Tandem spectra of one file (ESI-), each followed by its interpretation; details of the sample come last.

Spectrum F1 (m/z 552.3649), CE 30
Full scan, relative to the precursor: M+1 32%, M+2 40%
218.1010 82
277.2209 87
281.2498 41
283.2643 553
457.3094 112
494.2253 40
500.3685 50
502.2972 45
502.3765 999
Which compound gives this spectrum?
Tentatively LDGCC 18:0, CCCCCCCCCCCCCCCCCC(=O)OCC(O)COC(OCC[N+](C)(C)C)C(=O)[O-] or a related isomer (C28H55NO7, [M+Cl]-). Elutes at 3.0 min.
Assigned peaks: 281.2498 = C18H33O2-; 283.2643 = C18H35O2-; 457.3094 = C26H46ClO4- (C2H9NO3 lost); 502.3765 = C27H52NO7- (CH3Cl lost)
Chance of each structure for C28H55NO7 [M+Cl]-: 56% LDGCC 18:0, CCCCCCCCCCCCCCCCCC(=O)OCC(O)COC(OCC[N+](C)(C)C)C(=O)[O-]; 44% other

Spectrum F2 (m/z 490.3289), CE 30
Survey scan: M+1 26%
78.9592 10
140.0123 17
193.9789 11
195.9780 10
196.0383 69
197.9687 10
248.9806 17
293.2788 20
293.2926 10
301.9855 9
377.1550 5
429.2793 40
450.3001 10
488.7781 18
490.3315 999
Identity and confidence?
A weak lead: LPE O-20:2, C25H50NO6P, [M-H]-. A better scan would help confirm this. Elutes at 3.0 min.
Assigned peaks: 78.9592 = O3P-; 140.0123 = C2H7NO4P-; 196.0383 = C5H11NO5P-; 429.2793 = C23H42O5P- (C2H7NO lost); 450.3001 = C22H45NO6P- (C3H4 lost); 490.3315 = C25H49NO6P- (precursor)

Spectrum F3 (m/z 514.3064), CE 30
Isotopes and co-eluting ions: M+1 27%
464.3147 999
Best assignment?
Likely formula C24H50NO6P ([M+Cl]-, ion C24H50ClNO6P-). Elutes at 3.0 min.

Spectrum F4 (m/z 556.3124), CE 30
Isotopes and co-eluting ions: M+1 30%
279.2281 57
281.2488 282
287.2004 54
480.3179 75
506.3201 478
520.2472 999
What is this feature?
Ion formula C26H52ClNO7P-; adduct and structure open. A better scan would help confirm this. Much of the strong signal is not assigned to this ion. Elutes at 3.0 min.

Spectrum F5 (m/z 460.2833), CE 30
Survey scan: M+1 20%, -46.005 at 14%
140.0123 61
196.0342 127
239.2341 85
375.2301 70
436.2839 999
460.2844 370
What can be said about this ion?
Ion formula C23H43NO6P-; adduct and structure open. A better scan would help confirm this. Elutes at 3.0 min.

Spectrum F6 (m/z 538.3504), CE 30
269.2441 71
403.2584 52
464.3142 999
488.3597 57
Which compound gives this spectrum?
Tentative composition C26H53NO8P-. This ion alone may not settle the call. The spectrum may be mixed. Elutes at 3.0 min.
Assigned peaks: 464.3142 = C23H47NO6P- (C3H6O2 lost)

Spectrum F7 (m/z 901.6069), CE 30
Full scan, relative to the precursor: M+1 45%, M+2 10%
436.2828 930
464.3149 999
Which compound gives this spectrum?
Tentative composition C44H91N2O12P2-. This ion alone may not settle the call. Elutes at 3.0 min.

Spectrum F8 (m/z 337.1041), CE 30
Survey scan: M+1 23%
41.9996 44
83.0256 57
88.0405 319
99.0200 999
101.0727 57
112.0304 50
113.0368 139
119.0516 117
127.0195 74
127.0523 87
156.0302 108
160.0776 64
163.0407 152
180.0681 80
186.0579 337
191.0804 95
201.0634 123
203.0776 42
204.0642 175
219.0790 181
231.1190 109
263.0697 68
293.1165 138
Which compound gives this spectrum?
Precursor loses CO2 to 293.1165. By mass alone: 101.0727 C4H9N2O-, 88.0405 C3H6NO2-, 83.0256 C3H3N2O-. Elutes at 3.0 min.

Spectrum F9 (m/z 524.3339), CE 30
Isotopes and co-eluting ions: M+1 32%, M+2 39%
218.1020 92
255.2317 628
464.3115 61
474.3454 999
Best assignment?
Ion formula C25H51NO8P-; adduct and structure open. This ion alone may not settle the call. Elutes at 3.0 min.

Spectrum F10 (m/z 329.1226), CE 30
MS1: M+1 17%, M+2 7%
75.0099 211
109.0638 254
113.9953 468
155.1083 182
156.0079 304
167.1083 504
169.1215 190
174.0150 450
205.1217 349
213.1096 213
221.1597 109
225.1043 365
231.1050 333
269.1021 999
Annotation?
Tentative composition C15H21O8-. Elutes at 3.0 min.
Assigned peaks: 75.0099 = C2H3O3-; 155.1083 = C9H15O2-; 167.1083 = C10H15O2-; 205.1217 = C13H17O2-; 269.1021 = C13H17O6- (C2H4O2 lost)

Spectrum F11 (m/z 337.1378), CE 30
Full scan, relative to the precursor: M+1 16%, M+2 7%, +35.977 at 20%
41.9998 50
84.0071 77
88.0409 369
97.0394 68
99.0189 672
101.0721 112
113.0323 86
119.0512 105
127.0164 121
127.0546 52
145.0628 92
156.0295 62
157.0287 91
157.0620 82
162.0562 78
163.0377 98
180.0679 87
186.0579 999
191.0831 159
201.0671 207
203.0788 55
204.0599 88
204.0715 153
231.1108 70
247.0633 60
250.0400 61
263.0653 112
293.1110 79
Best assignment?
Likely formula C16H22N2O6 ([M-H]-, ion C16H21N2O6-). A better scan would help confirm this. Elutes at 3.0 min.
Assigned peaks: 41.9998 = CNO-; 88.0409 = C3H6NO2-; 97.0394 = C4H5N2O-; 99.0189 = C3H3N2O2-; 101.0721 = C4H9N2O-; 119.0512 = C8H7O-; 127.0546 = C10H7-; 145.0628 = C5H9N2O3-; 156.0295 = C6H6NO4-; 157.0620 = C6H9N2O3-; 162.0562 = C9H8NO2-; 180.0679 = C9H10NO3-; 191.0831 = C10H11N2O2-; 201.0671 = C11H9N2O2-; 263.0653 = C12H11N2O5- (C4H10O lost)
Chance of each structure for C16H22N2O6 [M-H]-: 17% CC(NC(=O)C(NC(=O)C(O)Cc1ccccc1)C(C)O)C(=O)O (in silico); 83% other

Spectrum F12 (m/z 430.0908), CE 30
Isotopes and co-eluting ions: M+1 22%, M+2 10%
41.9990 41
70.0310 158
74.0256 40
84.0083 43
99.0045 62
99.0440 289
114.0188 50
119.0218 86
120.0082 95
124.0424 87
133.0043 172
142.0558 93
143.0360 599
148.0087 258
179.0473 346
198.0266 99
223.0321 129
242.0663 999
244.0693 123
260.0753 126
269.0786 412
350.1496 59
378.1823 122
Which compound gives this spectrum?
Formula candidates: C16H20N3O9S- 0.35. By mass alone: 114.0188 C4H4NO3-, 70.0310 C3H4NO-. Elutes at 3.0 min.

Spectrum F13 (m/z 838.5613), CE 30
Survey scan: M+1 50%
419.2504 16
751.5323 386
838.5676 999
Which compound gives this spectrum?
Ion formula C46H81NO10P-; adduct and structure open. Elutes at 3.0 min.

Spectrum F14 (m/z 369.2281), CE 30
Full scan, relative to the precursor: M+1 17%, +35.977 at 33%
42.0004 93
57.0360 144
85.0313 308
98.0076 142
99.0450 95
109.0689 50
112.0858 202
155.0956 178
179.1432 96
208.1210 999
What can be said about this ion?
Tentative composition C20H33O6-. A better scan would help confirm this. Much of the strong signal is not assigned to this ion. Elutes at 3.0 min.

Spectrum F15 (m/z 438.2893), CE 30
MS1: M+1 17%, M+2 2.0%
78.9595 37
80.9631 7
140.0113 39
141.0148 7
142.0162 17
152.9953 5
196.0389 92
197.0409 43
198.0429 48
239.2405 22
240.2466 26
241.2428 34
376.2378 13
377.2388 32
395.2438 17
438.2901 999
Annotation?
Probably LPE O-16:1, C21H44NO6P, as [M-H]-. What was isolated is the M+2 isotope of that ion. Elutes at 3.0 min.

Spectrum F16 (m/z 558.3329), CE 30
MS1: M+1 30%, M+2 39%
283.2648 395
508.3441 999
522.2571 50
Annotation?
Ion formula C26H54ClNO7P-; adduct and structure open. Elutes at 3.0 min.

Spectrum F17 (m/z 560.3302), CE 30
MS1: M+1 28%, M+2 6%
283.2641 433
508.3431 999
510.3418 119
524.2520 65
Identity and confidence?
Tentative composition C26H54ClNO7P-. What was isolated is the M+2 isotope of that ion. Elutes at 3.0 min.

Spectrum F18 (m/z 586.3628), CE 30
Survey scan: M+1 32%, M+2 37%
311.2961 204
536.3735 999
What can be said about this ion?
Tentative composition C28H58ClNO7P-. Elutes at 3.0 min.

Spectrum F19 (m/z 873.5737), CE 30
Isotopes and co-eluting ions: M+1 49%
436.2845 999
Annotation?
Ion formula C42H87N2O12P2-; adduct and structure open. This ion alone may not settle the call. Elutes at 3.0 min.

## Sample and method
Instrument: ABI Sciex 6600 TripleTOF
Run type: pooled QC
Method: HILIC, negative mode
This injection: sample source: holobiont; chromatography: HILIC; ACQUITY UPLC BEH Amide (100 x 2.1mm,1.7um); material: Holobiont
Dataset: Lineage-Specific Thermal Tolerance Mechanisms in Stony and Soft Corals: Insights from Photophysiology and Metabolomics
